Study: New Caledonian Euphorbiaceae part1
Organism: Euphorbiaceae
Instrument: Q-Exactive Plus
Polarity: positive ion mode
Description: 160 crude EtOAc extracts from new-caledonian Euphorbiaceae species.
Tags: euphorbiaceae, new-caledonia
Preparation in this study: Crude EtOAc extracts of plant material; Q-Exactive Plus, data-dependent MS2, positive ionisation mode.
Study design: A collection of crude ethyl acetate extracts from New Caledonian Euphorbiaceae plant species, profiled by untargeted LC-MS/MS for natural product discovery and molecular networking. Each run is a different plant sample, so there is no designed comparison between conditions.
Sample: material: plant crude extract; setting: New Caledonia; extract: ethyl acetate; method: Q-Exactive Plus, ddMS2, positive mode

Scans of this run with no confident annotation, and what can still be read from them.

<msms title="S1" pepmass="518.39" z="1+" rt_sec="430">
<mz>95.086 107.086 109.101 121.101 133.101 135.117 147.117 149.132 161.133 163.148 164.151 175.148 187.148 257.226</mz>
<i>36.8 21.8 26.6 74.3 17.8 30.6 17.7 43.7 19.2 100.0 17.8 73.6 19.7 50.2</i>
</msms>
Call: Tentative composition C32H53O5+. What was isolated is the M+1 isotope of that ion. Estimated probability 0.57.

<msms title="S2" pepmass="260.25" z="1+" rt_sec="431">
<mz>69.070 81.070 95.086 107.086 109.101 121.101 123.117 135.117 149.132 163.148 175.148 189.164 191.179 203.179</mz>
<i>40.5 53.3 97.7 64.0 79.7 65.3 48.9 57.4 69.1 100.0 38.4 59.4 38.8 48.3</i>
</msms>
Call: No confident formula. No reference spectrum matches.

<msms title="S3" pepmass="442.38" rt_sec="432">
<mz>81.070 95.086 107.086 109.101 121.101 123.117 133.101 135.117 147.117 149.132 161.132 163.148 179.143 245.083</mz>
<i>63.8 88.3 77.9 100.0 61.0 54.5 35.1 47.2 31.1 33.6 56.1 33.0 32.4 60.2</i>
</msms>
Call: By mass alone: 161.132 C12H17+, 109.101 C8H13+, 107.086 C8H11+, 95.086 C7H11+, 81.070 C6H9+. No confident formula. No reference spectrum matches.

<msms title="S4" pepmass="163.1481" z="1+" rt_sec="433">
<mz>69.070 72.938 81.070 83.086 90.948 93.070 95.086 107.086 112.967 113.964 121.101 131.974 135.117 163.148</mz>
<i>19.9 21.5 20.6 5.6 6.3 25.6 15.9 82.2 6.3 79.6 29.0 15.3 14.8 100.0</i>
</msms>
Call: By mass alone: 107.086 C8H11+, 95.086 C7H11+, 93.070 C7H9+, 81.070 C6H9+, 69.070 C5H9+. No confident formula. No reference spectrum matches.

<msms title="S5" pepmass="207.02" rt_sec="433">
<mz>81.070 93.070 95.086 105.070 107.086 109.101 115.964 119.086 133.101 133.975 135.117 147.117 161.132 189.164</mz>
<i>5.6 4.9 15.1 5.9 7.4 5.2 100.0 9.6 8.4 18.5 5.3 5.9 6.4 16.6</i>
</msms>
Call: No confident formula. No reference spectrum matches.

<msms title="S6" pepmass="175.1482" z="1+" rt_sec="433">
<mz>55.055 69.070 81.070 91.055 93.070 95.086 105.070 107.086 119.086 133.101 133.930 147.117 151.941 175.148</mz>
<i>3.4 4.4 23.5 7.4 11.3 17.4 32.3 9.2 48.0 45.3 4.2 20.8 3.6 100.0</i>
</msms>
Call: By mass alone: 119.086 C9H11+, 105.070 C8H9+, 95.086 C7H11+, 93.070 C7H9+, 81.070 C6H9+. No confident formula. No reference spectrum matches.

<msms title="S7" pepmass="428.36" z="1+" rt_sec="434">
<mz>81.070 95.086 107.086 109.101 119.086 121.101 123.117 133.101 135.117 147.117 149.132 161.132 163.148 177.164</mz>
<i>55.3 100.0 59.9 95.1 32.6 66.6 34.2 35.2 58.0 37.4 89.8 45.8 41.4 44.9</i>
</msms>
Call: Tentative composition C29H47O2+. What was isolated is the M+1 isotope of that ion. Estimated probability 0.85.

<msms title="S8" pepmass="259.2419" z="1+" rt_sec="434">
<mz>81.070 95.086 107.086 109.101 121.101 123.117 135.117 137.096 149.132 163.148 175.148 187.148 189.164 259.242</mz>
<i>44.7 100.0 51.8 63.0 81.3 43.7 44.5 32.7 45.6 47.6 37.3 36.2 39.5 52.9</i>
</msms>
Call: By mass alone: 163.148 C12H19+, 149.132 C11H17+, 109.101 C8H13+, 107.086 C8H11+, 95.086 C7H11+. No confident formula. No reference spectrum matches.

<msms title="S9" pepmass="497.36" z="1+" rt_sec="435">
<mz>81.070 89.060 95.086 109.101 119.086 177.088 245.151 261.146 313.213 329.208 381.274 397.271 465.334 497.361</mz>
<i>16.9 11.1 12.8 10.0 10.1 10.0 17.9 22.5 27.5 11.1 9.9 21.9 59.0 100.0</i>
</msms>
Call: By mass alone: 119.086 C9H11+, 109.101 C8H13+, 95.086 C7H11+, 89.060 C4H9O2+, 81.070 C6H9+. Possible markers: 89.060 (polyethylene glycol unit). No confident formula. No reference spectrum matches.

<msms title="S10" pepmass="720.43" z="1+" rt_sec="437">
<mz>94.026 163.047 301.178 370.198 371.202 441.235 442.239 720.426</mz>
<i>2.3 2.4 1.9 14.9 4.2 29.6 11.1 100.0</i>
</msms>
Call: [M+Na]+ of C40H60N2O8; a weak lead is Antioxidant 697, CC(C)(C)c1cc(CCC(=O)OCCNC(=O)C(=O)NCCOC(=O)CCc2cc(C(C)(C)C)c(O)c(C(C)(C)C)c2)cc(C(C)(C)C)c1O or something close to it. What was isolated is the M+1 isotope of that ion. Estimated probability 0.54.

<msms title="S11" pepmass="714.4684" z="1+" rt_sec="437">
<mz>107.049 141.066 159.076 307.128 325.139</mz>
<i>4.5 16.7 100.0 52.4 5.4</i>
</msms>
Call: By mass alone: 159.076 C6H11N2O3+, 141.066 C6H9N2O2+. No confident formula. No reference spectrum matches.

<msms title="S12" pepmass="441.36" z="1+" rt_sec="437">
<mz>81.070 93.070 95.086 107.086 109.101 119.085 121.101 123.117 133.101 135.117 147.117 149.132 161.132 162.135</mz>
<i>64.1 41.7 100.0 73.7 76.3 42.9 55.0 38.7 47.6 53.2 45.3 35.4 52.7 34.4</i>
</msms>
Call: By mass alone: 161.132 C12H17+, 109.101 C8H13+, 107.086 C8H11+, 95.086 C7H11+, 81.070 C6H9+. No confident formula. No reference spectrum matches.

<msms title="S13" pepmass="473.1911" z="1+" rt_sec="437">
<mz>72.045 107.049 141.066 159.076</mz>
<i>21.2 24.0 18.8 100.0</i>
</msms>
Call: By mass alone: 159.076 C6H11N2O3+, 141.066 C6H9N2O2+, 107.049 C7H7O+, 72.045 C3H6NO+. No confident formula. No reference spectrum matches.

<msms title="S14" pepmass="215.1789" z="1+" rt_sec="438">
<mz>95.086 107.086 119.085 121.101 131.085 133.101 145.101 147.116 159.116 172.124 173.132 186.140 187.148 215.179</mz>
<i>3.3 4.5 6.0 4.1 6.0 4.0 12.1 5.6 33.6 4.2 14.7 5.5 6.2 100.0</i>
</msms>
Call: By mass alone: 173.132 C13H17+, 131.085 C10H11+, 119.085 C9H11+, 107.086 C8H11+, 95.086 C7H11+. No confident formula. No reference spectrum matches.

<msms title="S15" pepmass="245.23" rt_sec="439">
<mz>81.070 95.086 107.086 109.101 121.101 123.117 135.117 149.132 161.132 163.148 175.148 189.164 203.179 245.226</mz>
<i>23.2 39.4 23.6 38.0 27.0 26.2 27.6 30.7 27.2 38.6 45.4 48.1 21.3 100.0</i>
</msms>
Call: The ion at 123.117 would be the monomer if this is a proton-bound dimer. No confident formula. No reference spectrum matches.

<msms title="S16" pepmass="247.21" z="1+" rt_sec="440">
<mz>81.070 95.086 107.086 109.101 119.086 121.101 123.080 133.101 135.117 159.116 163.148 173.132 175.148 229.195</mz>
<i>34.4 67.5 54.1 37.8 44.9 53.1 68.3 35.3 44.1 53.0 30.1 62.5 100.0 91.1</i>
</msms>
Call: No confident formula. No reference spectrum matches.

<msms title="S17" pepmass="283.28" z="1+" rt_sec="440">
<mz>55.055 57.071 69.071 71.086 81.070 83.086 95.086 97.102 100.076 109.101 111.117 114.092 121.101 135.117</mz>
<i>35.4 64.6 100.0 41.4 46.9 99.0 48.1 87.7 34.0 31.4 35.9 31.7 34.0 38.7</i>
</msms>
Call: By mass alone: 83.086 C6H11+, 81.070 C6H9+, 71.086 C5H11+, 69.071 C5H9+. No confident formula. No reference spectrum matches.

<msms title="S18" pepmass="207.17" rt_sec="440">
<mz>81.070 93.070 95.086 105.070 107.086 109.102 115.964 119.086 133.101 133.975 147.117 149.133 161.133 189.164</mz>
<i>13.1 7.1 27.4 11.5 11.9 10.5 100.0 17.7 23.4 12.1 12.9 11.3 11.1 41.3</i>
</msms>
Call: No confident formula. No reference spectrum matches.

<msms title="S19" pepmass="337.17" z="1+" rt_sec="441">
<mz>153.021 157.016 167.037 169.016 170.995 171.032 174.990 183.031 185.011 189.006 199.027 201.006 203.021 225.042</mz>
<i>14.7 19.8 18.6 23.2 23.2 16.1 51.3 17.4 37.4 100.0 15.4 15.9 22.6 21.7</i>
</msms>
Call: Likely nickel adduct ion: NiC15H35O2S+. Estimated probability 0.66.

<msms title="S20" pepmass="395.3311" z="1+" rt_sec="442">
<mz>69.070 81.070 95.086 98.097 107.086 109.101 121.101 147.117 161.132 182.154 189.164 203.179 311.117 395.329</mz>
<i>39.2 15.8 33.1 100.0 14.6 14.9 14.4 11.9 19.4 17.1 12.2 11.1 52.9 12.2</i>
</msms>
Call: By mass alone: 161.132 C12H17+, 98.097 C6H12N+, 95.086 C7H11+, 81.070 C6H9+, 69.070 C5H9+. No confident formula. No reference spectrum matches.

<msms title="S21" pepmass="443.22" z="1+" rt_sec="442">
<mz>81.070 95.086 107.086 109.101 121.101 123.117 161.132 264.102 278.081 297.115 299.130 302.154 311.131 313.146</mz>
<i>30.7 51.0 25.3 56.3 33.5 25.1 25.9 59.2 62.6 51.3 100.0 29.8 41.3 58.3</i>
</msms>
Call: By mass alone: 161.132 C12H17+, 109.101 C8H13+, 107.086 C8H11+, 95.086 C7H11+, 81.070 C6H9+. No confident formula. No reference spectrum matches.

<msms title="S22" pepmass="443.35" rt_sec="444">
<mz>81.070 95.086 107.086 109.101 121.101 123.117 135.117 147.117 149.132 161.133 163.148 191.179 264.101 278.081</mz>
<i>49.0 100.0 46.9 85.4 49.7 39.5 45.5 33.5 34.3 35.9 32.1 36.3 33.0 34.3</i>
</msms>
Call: By mass alone: 161.133 C12H17+, 109.101 C8H13+, 107.086 C8H11+, 95.086 C7H11+, 81.070 C6H9+. No confident formula. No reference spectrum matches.

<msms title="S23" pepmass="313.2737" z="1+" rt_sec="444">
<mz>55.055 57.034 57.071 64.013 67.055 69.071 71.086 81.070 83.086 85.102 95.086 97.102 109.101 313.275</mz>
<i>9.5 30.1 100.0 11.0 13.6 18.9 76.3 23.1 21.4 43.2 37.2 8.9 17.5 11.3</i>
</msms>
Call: By mass alone: 95.086 C7H11+, 85.102 C6H13+, 83.086 C6H11+, 81.070 C6H9+, 71.086 C5H11+. No confident formula. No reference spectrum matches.

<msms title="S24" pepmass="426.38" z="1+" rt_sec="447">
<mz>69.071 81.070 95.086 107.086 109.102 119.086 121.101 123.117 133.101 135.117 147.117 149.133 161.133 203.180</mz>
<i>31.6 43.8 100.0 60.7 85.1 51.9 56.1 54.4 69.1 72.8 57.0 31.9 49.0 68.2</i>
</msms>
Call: By mass alone: 161.133 C12H17+, 119.086 C9H11+, 109.102 C8H13+, 107.086 C8H11+, 95.086 C7H11+. No confident formula. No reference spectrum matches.

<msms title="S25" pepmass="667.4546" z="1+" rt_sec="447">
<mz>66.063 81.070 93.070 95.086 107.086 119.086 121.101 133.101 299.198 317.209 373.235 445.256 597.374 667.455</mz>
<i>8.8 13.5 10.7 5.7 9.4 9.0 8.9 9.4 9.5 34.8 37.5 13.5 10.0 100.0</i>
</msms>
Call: By mass alone: 119.086 C9H11+, 107.086 C8H11+, 95.086 C7H11+, 93.070 C7H9+, 81.070 C6H9+. No confident formula. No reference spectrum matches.

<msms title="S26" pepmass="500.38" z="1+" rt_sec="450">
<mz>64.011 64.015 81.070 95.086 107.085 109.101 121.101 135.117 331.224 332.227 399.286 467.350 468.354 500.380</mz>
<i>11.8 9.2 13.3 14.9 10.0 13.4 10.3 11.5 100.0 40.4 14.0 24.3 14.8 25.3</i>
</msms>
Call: By mass alone: 109.101 C8H13+, 107.085 C8H11+, 95.086 C7H11+, 81.070 C6H9+. No confident formula. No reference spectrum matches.

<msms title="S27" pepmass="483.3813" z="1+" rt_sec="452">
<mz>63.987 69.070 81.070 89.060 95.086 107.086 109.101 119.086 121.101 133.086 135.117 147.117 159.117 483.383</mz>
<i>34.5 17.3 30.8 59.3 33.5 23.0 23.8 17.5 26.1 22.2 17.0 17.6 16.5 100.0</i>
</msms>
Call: By mass alone: 109.101 C8H13+, 107.086 C8H11+, 95.086 C7H11+, 89.060 C4H9O2+, 81.070 C6H9+. Possible markers: 89.060 (polyethylene glycol unit). No confident formula. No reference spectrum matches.

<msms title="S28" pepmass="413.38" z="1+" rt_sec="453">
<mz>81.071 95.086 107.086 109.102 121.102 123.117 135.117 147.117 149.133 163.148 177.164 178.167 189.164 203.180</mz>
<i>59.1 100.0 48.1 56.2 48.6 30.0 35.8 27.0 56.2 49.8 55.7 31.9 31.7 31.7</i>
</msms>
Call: By mass alone: 163.148 C12H19+, 149.133 C11H17+, 109.102 C8H13+, 95.086 C7H11+, 81.071 C6H9+. No confident formula. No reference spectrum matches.

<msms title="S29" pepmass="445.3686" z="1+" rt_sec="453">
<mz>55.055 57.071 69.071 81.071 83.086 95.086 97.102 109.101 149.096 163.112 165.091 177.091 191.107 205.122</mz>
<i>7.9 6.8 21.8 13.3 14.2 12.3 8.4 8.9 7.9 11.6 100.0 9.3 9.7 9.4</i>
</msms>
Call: By mass alone: 163.112 C11H15O+, 109.101 C8H13+, 95.086 C7H11+, 83.086 C6H11+, 81.071 C6H9+. No confident formula. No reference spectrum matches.
